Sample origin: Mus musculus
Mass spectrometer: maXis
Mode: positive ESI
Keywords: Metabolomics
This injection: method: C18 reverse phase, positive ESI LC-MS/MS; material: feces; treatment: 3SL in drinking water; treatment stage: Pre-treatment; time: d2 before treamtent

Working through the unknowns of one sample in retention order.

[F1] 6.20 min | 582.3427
128.0494 / 39, 146.0603 / 1000 <C9H8NO+>, 147.0630 / 89, 159.1156 / 28, 174.0552 / 528 <C10H8NO2+>, 175.0580 / 55, 192.0657 / 559 <C10H10NO3+>, 193.0688 / 59, 199.1476 / 35, 213.1628 / 36, 245.1537 / 41 <C16H21O2+>, 254.2029 / 29, 355.2631 / 454 <C24H35O2+>, 356.2655 / 160
What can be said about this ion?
C34H48NO7+; most likely C34H47NO7 as [M+H]+. No structure assigned. Class: Steroids and steroid derivatives. A better scan would help confirm this. (p = 0.90).
Candidates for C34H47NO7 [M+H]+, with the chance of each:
  CC(CCC(=O)O)C1CCC2C3C(O)CC4CC(OC(=O)CC5C(=O)Nc6ccccc65)CCC4(C)C3CC(O)C12C (in silico): 0.15
  not listed: 0.85

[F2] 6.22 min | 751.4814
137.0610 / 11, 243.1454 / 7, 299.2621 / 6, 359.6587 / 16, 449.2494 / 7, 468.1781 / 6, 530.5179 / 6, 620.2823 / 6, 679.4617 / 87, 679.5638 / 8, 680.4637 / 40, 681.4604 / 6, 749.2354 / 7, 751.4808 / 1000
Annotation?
Best ion formula, uncertain: C36H72NaO14+. Another ion of the same compound would help confirm this. (p = 0.74)

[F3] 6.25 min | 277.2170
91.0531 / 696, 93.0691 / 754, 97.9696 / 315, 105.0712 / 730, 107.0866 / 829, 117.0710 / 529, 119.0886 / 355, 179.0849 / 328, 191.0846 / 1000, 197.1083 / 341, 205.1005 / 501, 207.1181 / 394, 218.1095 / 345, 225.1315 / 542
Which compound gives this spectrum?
Best ion formula, uncertain: C18H29O2+. Much of the strong signal is not assigned to this ion.

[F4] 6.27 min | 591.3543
188.1423 / 474 <C13H18N+>, 214.0479 / 99, 222.1286 / 961 <C16H16N+>, 223.1291 / 182, 250.1227 / 78 <C17H16NO+>, 335.2124 / 1000 <C22H27N2O+>, 336.2145 / 323, 359.1807 / 96, 363.2047 / 413, 364.2145 / 87, 403.2088 / 57, 476.2975 / 66, 477.2885 / 82, 589.3665 / 80
What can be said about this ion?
Best ion formula, uncertain: C34H47N4O5+. (p = 0.63)

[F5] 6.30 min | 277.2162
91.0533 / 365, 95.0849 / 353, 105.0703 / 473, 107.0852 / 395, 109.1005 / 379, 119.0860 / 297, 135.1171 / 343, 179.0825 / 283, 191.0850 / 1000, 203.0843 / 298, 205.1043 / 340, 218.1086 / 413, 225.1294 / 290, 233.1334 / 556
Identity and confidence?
Best ion formula, uncertain: C18H29O2+. Much of the strong signal is not assigned to this ion.

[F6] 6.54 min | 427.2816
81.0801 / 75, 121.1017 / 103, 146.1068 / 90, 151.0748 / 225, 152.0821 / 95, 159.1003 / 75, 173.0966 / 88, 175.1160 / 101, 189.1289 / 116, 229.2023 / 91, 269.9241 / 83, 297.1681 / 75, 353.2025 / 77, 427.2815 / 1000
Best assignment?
The ion is C25H40NaO4+. Another ion of the same compound would help confirm this.

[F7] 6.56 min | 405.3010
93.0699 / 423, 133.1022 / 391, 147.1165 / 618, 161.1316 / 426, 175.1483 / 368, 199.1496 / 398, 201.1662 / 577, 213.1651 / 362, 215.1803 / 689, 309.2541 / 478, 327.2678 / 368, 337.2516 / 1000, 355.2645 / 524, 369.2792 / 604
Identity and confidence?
[M+H]+ of C25H40O4; a weak lead is methyl (3alpha)-3-hydroxy-12-oxocholan-24-oate, COC(=O)CCC(C)C1CCC2C3CCC4CC(O)CCC4(C)C3CC(=O)C12C or something close to it.

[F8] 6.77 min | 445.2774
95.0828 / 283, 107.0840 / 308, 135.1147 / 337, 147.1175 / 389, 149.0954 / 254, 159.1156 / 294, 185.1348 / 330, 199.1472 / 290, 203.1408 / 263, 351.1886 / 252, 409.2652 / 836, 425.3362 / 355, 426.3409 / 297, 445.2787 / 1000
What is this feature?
Low-mass fragments fit 147.1175 C11H15+. No confident formula. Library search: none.

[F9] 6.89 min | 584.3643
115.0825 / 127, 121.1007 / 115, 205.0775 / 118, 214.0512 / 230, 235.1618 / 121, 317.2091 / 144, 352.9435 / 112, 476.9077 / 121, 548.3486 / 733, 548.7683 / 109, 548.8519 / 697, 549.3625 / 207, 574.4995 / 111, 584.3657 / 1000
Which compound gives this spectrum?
Low-mass fragments fit 121.1007 C9H13+. No confident formula. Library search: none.

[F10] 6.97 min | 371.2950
95.0859 / 851 <C7H11+>, 107.0850 / 696 <C8H11+>, 109.1016 / 558 <C8H13+>, 121.1009 / 536 <C9H13+>, 133.1014 / 1000 <C10H13+>, 135.1170 / 732 <C10H15+>, 145.1024 / 550, 147.1169 / 638 <C11H15+>, 161.1325 / 915 <C12H17+>, 189.1604 / 532, 201.1646 / 638 <C15H21+>, 215.1786 / 572 <C16H23+>, 229.1929 / 654, 371.2958 / 847 <C25H39O2+ precursor>
Annotation?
C25H39O2+; most likely C25H42O4 as [M+H-2H2O]+. No structure assigned. Class: Steroids and steroid derivatives. (p = 0.79).
Candidates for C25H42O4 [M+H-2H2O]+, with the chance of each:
  COC(=O)CCC(C)C1CCC2C3CC(O)C4CC(O)CCC4(C)C3CCC12C: 0.06
  Homochenodeoxycholic acid, CC(CCCC(=O)O)C1CCC2C3C(O)CC4CC(O)CCC4(C)C3CCC12C: 0.04
  COC(=O)CCC(C)C1CCC2C3CCC4CC(O)CCC4(C)C3C(O)CC12C: 0.04
  not listed: 0.86

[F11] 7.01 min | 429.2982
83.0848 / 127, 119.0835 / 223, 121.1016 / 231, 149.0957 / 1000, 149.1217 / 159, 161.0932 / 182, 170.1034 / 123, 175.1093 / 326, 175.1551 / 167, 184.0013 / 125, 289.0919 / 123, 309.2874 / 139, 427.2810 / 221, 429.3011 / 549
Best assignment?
Best ion formula, uncertain: C27H41O4+. A better scan would help confirm this. Much of the strong signal is not assigned to this ion.

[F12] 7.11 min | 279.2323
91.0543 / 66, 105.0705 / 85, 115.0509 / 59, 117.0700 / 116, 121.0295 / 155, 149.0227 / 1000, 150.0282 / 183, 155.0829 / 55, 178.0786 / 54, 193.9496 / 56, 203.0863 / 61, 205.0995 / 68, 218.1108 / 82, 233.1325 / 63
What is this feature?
Best ion formula, uncertain: C18H31O2+. Much of the strong signal is not assigned to this ion.

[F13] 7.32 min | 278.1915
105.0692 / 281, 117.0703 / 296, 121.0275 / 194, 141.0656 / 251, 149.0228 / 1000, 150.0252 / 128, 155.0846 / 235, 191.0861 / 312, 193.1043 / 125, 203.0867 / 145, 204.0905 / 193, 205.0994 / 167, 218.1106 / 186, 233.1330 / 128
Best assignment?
Best ion formula, uncertain: C20H24N+. Much of the strong signal is not assigned to this ion.

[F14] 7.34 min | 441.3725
95.0882 / 487, 107.0844 / 614 <C8H11+>, 119.0833 / 575, 121.1002 / 539 <C9H13+>, 135.1163 / 500 <C10H15+>, 147.1168 / 670 <C11H15+>, 149.0927 / 474, 161.1336 / 608, 163.1474 / 1000 <C12H19+>, 187.1478 / 556 <C14H19+>, 215.1782 / 588 <C16H23+>, 217.1932 / 523 <C16H25+>, 229.1938 / 654 <C17H25+>, 423.3590 / 654 <C30H47O+ loss of H2O>
Annotation?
Likely Soyaspongenol C, CC1(C)C=CC2(C)CCC3(C)C(=CCC4C5(C)CCC(O)C(C)(CO)C5CCC43C)C2C1 (C30H48O2, [M+H]+). (p = 0.78).
Candidates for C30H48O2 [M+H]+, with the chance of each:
  Soyaspongenol C, CC1(C)C=CC2(C)CCC3(C)C(=CCC4C5(C)CCC(O)C(C)(CO)C5CCC43C)C2C1: 0.78
  allobetulone, CC1(C)CCC23CCC4(C)C(CCC5C6(C)CCC(=O)C(C)(C)C6CCC54C)C2C1OC3: 0.09
  not listed: 0.13

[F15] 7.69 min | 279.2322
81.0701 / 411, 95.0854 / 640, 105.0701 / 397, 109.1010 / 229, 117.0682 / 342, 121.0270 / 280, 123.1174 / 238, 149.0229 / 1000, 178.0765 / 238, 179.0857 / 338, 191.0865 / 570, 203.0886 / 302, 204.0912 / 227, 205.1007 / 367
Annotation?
Best ion formula, uncertain: C18H31O2+. Much of the strong signal is not assigned to this ion.

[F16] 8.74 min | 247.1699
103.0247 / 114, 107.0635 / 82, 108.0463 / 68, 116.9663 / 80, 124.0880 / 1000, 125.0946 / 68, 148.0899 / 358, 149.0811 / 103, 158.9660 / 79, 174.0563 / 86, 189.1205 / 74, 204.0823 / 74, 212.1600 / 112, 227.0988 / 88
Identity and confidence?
Best ion formula, uncertain: C16H23O2+. (p = 0.77)

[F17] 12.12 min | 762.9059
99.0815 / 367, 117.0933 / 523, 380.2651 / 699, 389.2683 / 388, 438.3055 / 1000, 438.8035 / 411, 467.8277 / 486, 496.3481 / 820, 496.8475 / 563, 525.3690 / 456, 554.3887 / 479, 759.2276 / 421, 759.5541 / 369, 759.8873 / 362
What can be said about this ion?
Precursor loses C12H20O10 to 438.8035. Low-mass fragments fit 99.0815 C6H11O+. No confident formula. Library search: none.
